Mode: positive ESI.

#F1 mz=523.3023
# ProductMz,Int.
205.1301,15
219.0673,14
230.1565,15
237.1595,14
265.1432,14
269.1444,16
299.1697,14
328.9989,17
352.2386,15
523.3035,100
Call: Best ion formula, uncertain: C30H44NaO6+. This ion alone may not settle the call. tR 4.5 min.

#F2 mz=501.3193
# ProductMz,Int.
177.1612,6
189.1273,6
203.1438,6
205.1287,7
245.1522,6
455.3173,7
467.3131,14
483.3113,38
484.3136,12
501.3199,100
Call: Best ion formula, uncertain: C30H45O6+. tR 4.5 min.

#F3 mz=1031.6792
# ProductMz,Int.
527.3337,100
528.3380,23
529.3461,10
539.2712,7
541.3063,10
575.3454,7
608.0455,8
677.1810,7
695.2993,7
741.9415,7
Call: Best ion formula, uncertain: C60H96NaO12+. Some main peaks are unassigned, so the spectrum may be mixed. tR 5.1 min.

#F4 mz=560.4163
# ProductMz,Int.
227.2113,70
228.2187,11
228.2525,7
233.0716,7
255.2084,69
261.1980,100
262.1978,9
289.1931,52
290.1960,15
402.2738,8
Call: Best ion formula, uncertain: C31H54N5O4+. tR 8.1 min.

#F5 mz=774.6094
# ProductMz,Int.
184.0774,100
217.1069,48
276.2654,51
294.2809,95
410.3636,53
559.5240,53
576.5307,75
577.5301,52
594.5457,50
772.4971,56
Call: Best ion formula, uncertain: C43H84NO10+. tR 9.5 min.

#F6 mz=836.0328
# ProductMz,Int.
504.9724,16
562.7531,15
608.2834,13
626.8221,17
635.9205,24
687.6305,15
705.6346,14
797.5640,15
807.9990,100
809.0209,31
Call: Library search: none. No confident formula. Mass differences fit HCN to 809.0209, C2H4 to 807.9990. tR 12.5 min.

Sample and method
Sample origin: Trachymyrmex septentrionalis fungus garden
Mass spectrometer: maXis
Method: C18 reversed phase, ESI, maXis Q-TOF
Material: fungus garden
Extract: dichloromethane/methanol
Dataset: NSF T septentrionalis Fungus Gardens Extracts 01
